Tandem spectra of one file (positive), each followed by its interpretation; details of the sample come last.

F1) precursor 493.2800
148.112 = 10 = C10H14N+ | 176.143 = 21 = C12H18N+ | 188.143 = 10 = C13H18N+ | 265.086 = 7 = C17H13O3+
417.216 = 7 | 419.233 = 100 = C26H31N2O3+ | 420.236 = 22 | 476.254 = 95 = C28H34N3O4+
477.257 = 22 | 493.282 = 22 = C28H37N4O4+ precursor
Call: Likely formula C28H36N4O4 ([M+H]+, ion C28H37N4O4+). This scan alone may not settle the call. Estimated probability 0.75. Retention time: 3.1 min.
Possible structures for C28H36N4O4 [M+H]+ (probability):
  O=C1C2c3cc(ccc3OC2c2ccc(O)cc2)C2CC(O)=NCCCN1CCCCNCCCN2, p=28%
  O=C1CC2NCCCNCCCCN(CCCN1)C(=O)C=Cc1ccc(O)c(c1)Oc1ccc2cc1, p=8%
  O=C1CC2NCCCNCCCCN(CCCN1)C(=O)C1c3c(cccc32)OC1c1ccc(O)cc1, p=4%
  other, p=60%

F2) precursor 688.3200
85.029 = 84 = C4H5O2+ | 97.029 = 34 = C5H5O2+ | 127.039 = 51 = C6H7O3+ | 141.018 = 100 = C6H5O4+
145.050 = 81 = C6H9O4+ | 159.029 = 20 = C6H7O5+ | 163.062 = 28 = C9H9NO2+• | 287.201 = 19 = C19H27O2+
315.195 = 11 | 333.206 = 25 = C20H29O4+
Call: Ion formula probably C32H50NO15+. Estimated probability 0.82. Retention time: 3.1 min.

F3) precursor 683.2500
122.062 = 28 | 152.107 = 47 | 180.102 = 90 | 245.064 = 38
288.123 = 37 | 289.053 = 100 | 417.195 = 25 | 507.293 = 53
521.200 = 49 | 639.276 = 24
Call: Ion formula probably C30H44NaO16+. This scan alone may not settle the call. Retention time: 3.1 min.

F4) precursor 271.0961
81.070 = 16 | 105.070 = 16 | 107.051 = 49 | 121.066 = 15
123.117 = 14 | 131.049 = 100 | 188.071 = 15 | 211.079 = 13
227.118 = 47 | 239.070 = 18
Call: Precursor loses CH4O to 239.070. Fragments with one fitting formula: 105.070 C8H9+, 81.070 C6H9+. Retention time: 3.1 min.

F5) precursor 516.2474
85.030 = 1 = C4H5O2+ | 127.041 = 2 | 145.030 = 3 | 147.046 = 2
163.040 = 1 = C9H7O3+ | 177.055 = 14 = C10H9O3+ | 178.058 = 5 | 233.157 = 3
488.261 = 3 | 516.247 = 100 = C28H35N3NaO5+ precursor
Call: Tentatively Paraherquamide, CN1C(=O)C23CC4C1(CN2CCC3(C)O)CC1(C(O)=Nc2c1ccc1c2OC=CC(C)(C)O1)C4(C)C (C28H35N3O5, [M+Na]+). Likely class: Azaspirodecane derivatives. Another ion of the same compound would help confirm this. Estimated probability 0.70. Retention time: 3.1 min.

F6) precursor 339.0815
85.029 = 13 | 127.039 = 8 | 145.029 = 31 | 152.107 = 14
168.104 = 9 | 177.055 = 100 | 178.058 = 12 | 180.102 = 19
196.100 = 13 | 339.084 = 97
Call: Fragments with one fitting formula: 127.039 C6H7O3+, 85.029 C4H5O2+. Retention time: 3.1 min.

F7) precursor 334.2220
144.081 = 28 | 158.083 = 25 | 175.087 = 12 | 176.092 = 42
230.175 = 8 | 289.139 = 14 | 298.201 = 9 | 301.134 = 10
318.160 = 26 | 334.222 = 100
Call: Ion formula probably C16H32NO6+. This scan alone may not settle the call. Retention time: 3.2 min.

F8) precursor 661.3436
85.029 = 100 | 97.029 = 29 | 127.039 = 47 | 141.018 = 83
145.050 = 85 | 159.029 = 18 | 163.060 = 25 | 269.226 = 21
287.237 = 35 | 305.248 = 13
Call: Formula candidates: C32H53O14+, score 0.79. Assuming C32H53O14+: assigned ions: 305.248 C20H33O2+, 287.237 C20H31O+, 269.226 C20H29+, 163.060 C6H11O5+, 159.029 C6H7O5+, 145.050 C6H9O4+, 141.018 C6H5O4+, 127.039 C6H7O3+, 97.029 C5H5O2+, 85.029 C4H5O2+. Retention time: 3.2 min.

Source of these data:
Source: Zea mays
Acquired on: Q-Exactive
Study design: Untargeted LC-MS/MS metabolomics of maize plants, with healthy and infected groups and a set of tissue-type samples. The design appears to compare healthy with infected plants.
Sample: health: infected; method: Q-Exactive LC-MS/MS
Title: 3D-Maize I
Keywords: Maize, Metabolomics, LC-MS/MS
